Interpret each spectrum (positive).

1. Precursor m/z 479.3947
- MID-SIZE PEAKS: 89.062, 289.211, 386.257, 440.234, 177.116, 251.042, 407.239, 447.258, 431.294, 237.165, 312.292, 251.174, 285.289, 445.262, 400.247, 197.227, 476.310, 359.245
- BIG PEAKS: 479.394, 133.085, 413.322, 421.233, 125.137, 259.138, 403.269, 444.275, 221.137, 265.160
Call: Tentative composition C26H55O7+. Much of the strong signal is not assigned to this ion. Retention 7.6 min.

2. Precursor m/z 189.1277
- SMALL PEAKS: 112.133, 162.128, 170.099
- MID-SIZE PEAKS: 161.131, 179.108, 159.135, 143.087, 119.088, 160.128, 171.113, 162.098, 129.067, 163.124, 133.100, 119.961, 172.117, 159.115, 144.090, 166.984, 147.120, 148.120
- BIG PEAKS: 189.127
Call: Main product ions: 161.131 C12H17+, 133.100 C10H13+. Tentative composition C13H17O+. Retention 7.3 min.

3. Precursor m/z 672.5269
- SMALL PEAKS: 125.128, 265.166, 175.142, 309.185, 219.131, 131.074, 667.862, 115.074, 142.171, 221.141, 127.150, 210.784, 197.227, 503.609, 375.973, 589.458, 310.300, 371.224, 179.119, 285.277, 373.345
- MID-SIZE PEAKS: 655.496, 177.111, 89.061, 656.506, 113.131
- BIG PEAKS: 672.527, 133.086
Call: Precursor loses NH3 to 655.496. Ion C34H74NO11+, likely [M+NH4]+ of C34H70O11; structure open. Confidence 0.74. Retention 7.5 min.
Chance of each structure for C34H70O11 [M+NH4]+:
  CCCCCCCCCCCCCCOCCOCCOCCOCCOCCOCCOCCOCCOCCOCCO: 0.29
  CCCCCCCCOCCOCCOCCOCCOCCOCCOCCOCCOCCOCCOCCCCCC: 0.03
  something else: 0.68

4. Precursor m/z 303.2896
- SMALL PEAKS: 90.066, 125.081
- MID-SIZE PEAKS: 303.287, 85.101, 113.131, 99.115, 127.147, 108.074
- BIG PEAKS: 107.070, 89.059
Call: Tentatively 2-(2-tetradecoxyethoxy)ethanol, CCCCCCCCCCCCCCOCCOCCO or a related isomer (C18H38O3, [M+H]+). Confidence 0.50. Retention 7.7 min.
Chance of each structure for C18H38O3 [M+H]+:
  2-(2-tetradecoxyethoxy)ethanol, CCCCCCCCCCCCCCOCCOCCO: 0.50
  something else: 0.50

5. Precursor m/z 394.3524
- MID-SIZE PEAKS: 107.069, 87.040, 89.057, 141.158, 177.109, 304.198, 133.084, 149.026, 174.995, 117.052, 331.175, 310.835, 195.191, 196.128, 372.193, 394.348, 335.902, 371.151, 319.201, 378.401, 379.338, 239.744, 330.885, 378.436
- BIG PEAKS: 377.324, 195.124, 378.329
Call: Precursor loses NH3 to 377.324. Ion formula C21H48NO5+; adduct and structure open. This scan alone may not settle the call. Much of the strong signal is not assigned to this ion. Retention 7.3 min.

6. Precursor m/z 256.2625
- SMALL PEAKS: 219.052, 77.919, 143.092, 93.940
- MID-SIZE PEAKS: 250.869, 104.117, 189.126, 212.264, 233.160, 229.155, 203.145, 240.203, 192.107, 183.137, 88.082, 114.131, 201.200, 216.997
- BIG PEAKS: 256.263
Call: Formula: undetermined. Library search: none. Retention 7.3 min.

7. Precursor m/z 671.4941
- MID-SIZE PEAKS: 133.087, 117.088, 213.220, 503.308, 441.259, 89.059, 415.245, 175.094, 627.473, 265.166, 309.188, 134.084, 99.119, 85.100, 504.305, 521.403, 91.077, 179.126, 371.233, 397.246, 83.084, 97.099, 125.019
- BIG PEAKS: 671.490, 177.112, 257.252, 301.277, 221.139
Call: Main product ions: 221.139 C10H21O5+, 177.112 C8H17O4+, 133.087 C6H13O3+. Tentatively CCCCCCCCCCCCOCCOCCOCCOCCOCCOCCOCCOCCOCCOCCOCCO or a related isomer (C34H70O12, [M+H]+). Retention 6.8 min.

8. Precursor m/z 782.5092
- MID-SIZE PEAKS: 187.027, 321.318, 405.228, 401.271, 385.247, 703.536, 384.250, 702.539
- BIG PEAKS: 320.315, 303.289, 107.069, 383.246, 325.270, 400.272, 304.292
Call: Tentative composition C36H80NO12S2+. Another ion of the same compound would help confirm this. Confidence 0.64. Retention 6.7 min.

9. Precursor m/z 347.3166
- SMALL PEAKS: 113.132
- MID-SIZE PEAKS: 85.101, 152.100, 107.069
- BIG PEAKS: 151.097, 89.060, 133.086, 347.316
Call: Tentatively 2-[2-(2-tetradecoxyethoxy)ethoxy]ethanol, CCCCCCCCCCCCCCOCCOCCOCCO or a related isomer (C20H42O4, [M+H]+). Class: Organooxygen compounds. Confidence 0.52. Retention 7.7 min.
Chance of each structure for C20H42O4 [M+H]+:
  2-[2-(2-tetradecoxyethoxy)ethoxy]ethanol, CCCCCCCCCCCCCCOCCOCCOCCO: 0.42
  something else: 0.58

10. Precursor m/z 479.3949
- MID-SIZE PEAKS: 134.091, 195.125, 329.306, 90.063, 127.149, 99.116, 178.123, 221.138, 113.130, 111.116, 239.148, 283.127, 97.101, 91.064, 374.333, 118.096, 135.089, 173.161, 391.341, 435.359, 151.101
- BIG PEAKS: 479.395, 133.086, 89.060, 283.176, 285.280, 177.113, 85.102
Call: Tentatively 3,6,9,12,15,18-Hexaoxadotriacontan-1-ol, CCCCCCCCCCCCCCOCCOCCOCCOCCOCCOCCO or a related isomer (C26H54O7, [M+H]+). Class: Organooxygen compounds. Confidence 0.50. Retention 7.1 min.
Chance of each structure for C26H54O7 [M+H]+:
  3,6,9,12,15,18-Hexaoxadotriacontan-1-ol, CCCCCCCCCCCCCCOCCOCCOCCOCCOCCOCCO: 0.39
  something else: 0.61

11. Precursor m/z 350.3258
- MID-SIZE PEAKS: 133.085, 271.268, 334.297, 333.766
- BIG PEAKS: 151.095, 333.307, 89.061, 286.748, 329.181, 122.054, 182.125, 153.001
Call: Tentative composition C19H44NO4+. This scan alone may not settle the call. Much of the strong signal is not assigned to this ion. Retention 7.3 min.

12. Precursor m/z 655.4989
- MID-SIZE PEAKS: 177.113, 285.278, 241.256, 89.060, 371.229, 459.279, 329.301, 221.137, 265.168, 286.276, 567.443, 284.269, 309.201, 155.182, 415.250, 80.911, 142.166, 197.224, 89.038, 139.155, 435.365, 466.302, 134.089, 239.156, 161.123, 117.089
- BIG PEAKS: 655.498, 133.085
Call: Ion C34H71O11+, likely [M+H]+ of C34H70O11; structure open. Class: Organooxygen compounds. Confidence 0.74. Retention 7.5 min.
Chance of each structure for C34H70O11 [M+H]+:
  CCCCCCCCCCCCCCOCCOCCOCCOCCOCCOCCOCCOCCOCCOCCO: 0.38
  something else: 0.62

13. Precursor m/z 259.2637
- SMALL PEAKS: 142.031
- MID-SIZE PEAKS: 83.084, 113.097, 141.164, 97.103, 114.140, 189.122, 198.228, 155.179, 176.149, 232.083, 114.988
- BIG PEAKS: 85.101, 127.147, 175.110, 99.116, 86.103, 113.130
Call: Main product ions: 127.147 C9H19+, 85.101 C6H13+. Tentative composition C16H35O2+. Confidence 0.68. Retention 7.7 min.
Chance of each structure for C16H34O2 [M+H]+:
  3,3-dibutyloctane-1,8-diol, CCCCC(CCO)(CCCC)CCCCCO: 0.11
  hexadecane-1,2-diol, CCCCCCCCCCCCCCC(O)CO: 0.04
  something else: 0.85

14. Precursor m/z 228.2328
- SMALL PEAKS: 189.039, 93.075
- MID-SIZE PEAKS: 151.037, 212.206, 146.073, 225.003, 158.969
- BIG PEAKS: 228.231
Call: Tentative composition C14H30NO+. This scan alone may not settle the call. Retention 7.5 min.

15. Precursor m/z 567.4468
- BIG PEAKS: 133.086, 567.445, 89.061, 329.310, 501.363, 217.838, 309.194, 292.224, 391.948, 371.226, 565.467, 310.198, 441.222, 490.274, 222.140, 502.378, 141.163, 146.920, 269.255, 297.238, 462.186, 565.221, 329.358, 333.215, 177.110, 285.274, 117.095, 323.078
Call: Assigned ions: 371.226 C16H35O9+, 141.163 C10H21+, 133.086 C6H13O3+, 89.061 C4H9O2+. Tentative composition C30H63O9+. Much of the strong signal is not assigned to this ion. Retention 7.6 min.

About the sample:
Organism listed for the study: Homo sapiens
Instrument: maXis
Preparation in this study: Products extracted in 50:50 ethanol/water, dried, resuspended with internal standards (fluconazole, amitriptyline); UPLC C18 column, maXis Q-TOF, positive ESI, data-dependent MS/MS, m/z 80-2000.
Material: personal beauty product
Method: UPLC-Q-TOF maXis positive mode
Project: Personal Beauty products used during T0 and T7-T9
